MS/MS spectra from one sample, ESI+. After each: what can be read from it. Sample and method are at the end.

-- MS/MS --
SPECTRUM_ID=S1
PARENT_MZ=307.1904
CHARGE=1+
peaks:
107.049   999 C7H7O+
107.085   377 C8H11+
105.070   367 C8H9+
117.069   340 C9H9+
159.079   258 C11H11O+
119.084   221 C9H11+
160.088   178 C11H12O+•
121.065   167 C8H9O+
109.065   159 C7H9O+
115.053   150
Result: Ion C18H27O4+, likely [M+H]+ of C18H26O4; structure open. Eluted at 525 s.

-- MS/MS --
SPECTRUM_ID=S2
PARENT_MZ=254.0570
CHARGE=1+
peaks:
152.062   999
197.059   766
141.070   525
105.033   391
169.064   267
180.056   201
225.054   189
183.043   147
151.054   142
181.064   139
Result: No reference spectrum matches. Tentative formulas, best first: C11H13NO4P+ (score 0.18, explains 91%); C12H13ClNO3+ (score 0.14, explains 94%). Neutral losses: C2H2O3 to 180.056. Low-mass fragments fit 141.070 C11H9+. Eluted at 520 s.

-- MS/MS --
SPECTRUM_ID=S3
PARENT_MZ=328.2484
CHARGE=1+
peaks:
105.070   999 C8H9+
107.085   466 C8H11+
131.085   346 C10H11+
109.100   334 C8H13+
109.065   192
111.078   166
119.086   164
117.067   152
118.079   148
157.100   137 C12H13+
Result: Ion C18H34NO4+, likely [M+NH4]+ of C18H30O4; structure open. Eluted at 538 s.

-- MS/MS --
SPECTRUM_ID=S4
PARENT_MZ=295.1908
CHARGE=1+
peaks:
137.059   999 C8H9O2+
109.065   482 C7H9O+
105.070   135 C8H9+
125.059   104 C7H9O2+
119.085   89 C9H11+
111.044   71 C6H7O2+
107.085   65 C8H11+
133.101   61
109.101   56 C8H13+
147.116   53 C11H15+
Result: Ion C17H27O4+, likely [M+H]+ of C17H26O4; structure open. Eluted at 515 s.

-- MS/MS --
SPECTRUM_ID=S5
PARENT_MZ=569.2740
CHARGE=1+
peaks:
445.235   999 C29H33O4+
109.101   717 C8H13+
107.085   601 C8H11+
417.240   593 C28H33O3+
315.158   574 C19H23O4+
123.079   562 C8H11O+
399.235   544 C21H35O7+
109.064   527 C7H9O+
463.248   452 C29H35O5+
427.226   449 C29H31O3+
Result: Ion formula probably C32H41O9+. Eluted at 519 s.

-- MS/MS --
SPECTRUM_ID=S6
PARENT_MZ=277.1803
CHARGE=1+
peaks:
137.059   999 C8H9O2+
109.065   567 C7H9O+
105.070   255 C8H9+
119.085   188 C9H11+
125.059   138 C7H9O2+
107.085   116 C8H11+
133.101   84
111.044   71 C6H7O2+
135.079   65 C9H11O+
131.086   65 C10H11+
Result: Ion C17H25O3+, likely [M+H]+ of C17H24O3; structure open. Eluted at 513 s.

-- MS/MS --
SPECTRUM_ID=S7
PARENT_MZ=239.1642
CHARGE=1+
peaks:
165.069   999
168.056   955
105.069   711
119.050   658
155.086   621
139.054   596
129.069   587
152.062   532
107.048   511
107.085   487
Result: Ion formula probably C14H23O3+. Eluted at 511 s.

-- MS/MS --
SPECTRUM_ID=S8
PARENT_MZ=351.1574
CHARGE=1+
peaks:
123.078   999 C6H12NaO+
105.069   926 C8H9+
197.080   741 C10H13O4+
131.082   724
145.099   715
165.019   690
133.100   685
119.085   679 C9H11+
121.100   655
109.101   614 C8H13+
Result: Ion formula probably C20H24NaO4+. Eluted at 513 s.

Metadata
Species: Oldenlandia diffusa
MS platform: 6545 Q-TOF LC/MS
Preparation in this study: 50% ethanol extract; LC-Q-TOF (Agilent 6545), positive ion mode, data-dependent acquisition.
Study design: Herbal medicine extract of Oldenlandia diffusa (BHSSC) was prepared with 50% ethanol and profiled by LC-Q-TOF in positive ion mode. Five replicate data-dependent acquisition runs are provided with no comparison groups.
This injection: material: herbal medicine (traditional Chinese medicine) extract; extract: 50% ethanol
Dataset: TCM BHSSC 50% EtOH extract Positive ion data
